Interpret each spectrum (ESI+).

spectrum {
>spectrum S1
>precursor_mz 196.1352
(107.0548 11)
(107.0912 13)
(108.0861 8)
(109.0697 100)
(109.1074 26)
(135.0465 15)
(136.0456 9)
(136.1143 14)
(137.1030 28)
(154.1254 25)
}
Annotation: Precursor loses C2H2O to 154.1254, C2H4O2 to 136.1143. Eluted at 3.0 min.

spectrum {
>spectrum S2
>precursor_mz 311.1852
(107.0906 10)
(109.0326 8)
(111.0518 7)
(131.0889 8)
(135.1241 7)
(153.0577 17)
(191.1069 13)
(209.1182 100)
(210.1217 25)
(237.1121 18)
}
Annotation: Ion formula probably C17H27O5+. Confidence 0.63. Eluted at 5.1 min.
Fragment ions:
237.1121 C13H17O4+ (loss of C4H10O)
209.1182 C12H17O3+ (loss of C5H10O2)
191.1069 C12H15O2+ (loss of C5H12O3)

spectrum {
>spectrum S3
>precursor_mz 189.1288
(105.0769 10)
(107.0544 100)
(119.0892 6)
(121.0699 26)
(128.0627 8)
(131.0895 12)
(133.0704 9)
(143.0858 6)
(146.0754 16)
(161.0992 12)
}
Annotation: Precursor loses C2H4 to 161.0992. By mass alone: 143.0858 C11H11+. Eluted at 5.3 min.

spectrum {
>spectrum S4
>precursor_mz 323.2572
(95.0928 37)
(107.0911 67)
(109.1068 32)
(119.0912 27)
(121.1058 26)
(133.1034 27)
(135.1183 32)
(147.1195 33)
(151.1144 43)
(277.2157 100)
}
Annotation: Not annotated. Eluted at 7.2 min.

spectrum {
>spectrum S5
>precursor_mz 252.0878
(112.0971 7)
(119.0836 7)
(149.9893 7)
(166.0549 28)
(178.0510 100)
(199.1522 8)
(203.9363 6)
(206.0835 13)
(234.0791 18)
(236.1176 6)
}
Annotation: Ion C12H14NO5+, likely [M+H]+ of C12H13NO5; structure open. This scan alone may not settle the call. Confidence 0.77. Eluted at 2.3 min.
Structure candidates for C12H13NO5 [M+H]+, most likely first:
0.14 O=C(O)CCCN1Cc2c(O)cc(O)cc2C1=O (in silico)
0.86 not listed
Fragment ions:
206.0835 C11H12NO3+ (loss of CH2O2)
178.0510 C9H8NO3+ (loss of C3H6O2)

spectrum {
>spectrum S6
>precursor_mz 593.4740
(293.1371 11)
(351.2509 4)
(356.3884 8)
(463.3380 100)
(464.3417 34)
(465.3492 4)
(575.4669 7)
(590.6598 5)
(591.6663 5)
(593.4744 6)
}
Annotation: Candidate ion formulas, none certain: C31H65N2O8+ (66% of fragment height). Eluted at 9.2 min.

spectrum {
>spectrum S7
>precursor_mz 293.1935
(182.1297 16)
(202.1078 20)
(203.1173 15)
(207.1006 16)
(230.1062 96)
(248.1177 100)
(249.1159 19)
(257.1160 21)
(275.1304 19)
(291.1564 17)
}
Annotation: No annotation. Eluted at 3.5 min.

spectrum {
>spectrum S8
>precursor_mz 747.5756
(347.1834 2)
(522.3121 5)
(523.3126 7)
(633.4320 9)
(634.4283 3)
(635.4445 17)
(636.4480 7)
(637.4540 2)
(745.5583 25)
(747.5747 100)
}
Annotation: Unknown. Eluted at 11.0 min.

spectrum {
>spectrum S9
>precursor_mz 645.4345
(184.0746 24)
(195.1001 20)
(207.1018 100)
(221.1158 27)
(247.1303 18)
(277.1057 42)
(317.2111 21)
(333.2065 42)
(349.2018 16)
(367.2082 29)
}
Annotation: No confident match or formula. Eluted at 7.8 min.

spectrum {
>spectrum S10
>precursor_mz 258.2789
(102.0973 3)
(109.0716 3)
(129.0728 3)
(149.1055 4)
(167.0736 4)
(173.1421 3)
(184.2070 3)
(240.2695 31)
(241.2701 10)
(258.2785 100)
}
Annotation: Ion formula probably C16H36NO+. Confidence 0.89. Eluted at 5.8 min.
Fragment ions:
258.2785 precursor
240.2695 C16H34N+ (loss of H2O)
184.2070 C12H26N+ (loss of C4H10O)

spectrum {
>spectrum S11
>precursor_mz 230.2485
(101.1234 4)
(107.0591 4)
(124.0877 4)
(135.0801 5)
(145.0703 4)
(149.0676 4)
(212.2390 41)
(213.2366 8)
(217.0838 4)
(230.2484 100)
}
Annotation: Ion C14H32NO+, likely [M+H]+ of C14H31NO; structure open. This scan alone may not settle the call. Confidence 0.90. Eluted at 5.2 min.
Fragment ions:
230.2484 precursor
212.2390 C14H30N+ (loss of H2O)

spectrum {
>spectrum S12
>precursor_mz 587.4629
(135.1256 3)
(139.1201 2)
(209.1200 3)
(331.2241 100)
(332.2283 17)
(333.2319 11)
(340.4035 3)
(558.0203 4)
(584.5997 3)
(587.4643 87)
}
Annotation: Ion formula probably C35H64NaO5+. This scan alone may not settle the call. Confidence 0.81. Eluted at 10.0 min.
Fragment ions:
331.2241 C19H32NaO3+

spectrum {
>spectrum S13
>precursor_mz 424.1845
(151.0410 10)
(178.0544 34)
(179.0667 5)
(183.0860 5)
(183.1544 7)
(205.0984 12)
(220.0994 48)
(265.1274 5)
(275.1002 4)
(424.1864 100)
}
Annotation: Ion C23H26N3O5+, likely [M+H]+ of C23H25N3O5; structure open. This scan alone may not settle the call. Confidence 0.73. Eluted at 2.9 min.
Fragment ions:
424.1864 precursor
220.0994 C12H14NO3+
205.0984 C11H13N2O2+
179.0667 C5H11N2O5+

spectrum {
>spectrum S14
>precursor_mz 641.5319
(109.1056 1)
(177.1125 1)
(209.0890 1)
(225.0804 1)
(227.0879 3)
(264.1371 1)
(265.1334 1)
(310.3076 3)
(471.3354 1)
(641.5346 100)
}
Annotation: No confident match or formula. Eluted at 9.5 min.

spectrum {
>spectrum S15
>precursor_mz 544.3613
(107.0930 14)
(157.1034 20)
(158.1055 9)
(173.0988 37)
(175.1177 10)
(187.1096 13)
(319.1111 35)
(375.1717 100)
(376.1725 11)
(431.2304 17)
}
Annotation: Ion formula probably C32H50NO6+. Eluted at 6.8 min.

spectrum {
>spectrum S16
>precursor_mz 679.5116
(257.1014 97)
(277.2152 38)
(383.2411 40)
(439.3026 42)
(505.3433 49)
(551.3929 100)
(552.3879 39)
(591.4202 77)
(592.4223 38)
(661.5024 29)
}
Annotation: Not annotated. Eluted at 8.8 min.

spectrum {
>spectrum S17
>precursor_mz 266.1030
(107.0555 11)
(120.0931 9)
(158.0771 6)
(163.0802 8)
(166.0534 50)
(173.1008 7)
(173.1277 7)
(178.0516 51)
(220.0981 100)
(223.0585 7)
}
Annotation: Ion formula probably C13H16NO5+. Confidence 0.63. Eluted at 3.1 min.
Fragment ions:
220.0981 C12H14NO3+ (loss of CH2O2)
178.0516 C9H8NO3+ (loss of C4H8O2)

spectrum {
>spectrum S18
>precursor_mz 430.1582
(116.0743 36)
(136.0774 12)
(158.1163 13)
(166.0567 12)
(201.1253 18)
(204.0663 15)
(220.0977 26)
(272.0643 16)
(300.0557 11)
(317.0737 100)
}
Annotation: Ion formula probably C19H25N3NaO7+. Another ion of the same compound would help confirm this. Eluted at 3.1 min.

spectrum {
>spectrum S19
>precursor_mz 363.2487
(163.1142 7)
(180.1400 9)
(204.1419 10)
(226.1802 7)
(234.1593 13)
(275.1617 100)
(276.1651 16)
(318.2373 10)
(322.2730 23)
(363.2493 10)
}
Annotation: Candidate ion formulas, none certain: C17H35N2O6+ (53% of fragment height). Eluted at 7.2 min.

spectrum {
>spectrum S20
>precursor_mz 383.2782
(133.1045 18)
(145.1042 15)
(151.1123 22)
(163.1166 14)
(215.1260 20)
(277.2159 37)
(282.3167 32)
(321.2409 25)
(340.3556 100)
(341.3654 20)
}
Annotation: Ion formula probably C22H39O5+. Some main peaks are unassigned, so the spectrum may be mixed. Eluted at 8.9 min.

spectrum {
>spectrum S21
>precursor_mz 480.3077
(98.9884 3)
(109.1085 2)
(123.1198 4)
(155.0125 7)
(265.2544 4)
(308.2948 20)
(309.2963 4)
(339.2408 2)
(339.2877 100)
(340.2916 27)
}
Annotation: Ion formula C23H47NO7P+; adduct and structure open. This scan alone may not settle the call. Eluted at 6.1 min.

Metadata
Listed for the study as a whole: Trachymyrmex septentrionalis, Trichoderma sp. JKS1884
Instrument: maXis
Run details: treatment: Trichoderma sp. JKS1884; time: day 4; extract: dichloromethane:methanol 2:1; material: fungus garden
Title: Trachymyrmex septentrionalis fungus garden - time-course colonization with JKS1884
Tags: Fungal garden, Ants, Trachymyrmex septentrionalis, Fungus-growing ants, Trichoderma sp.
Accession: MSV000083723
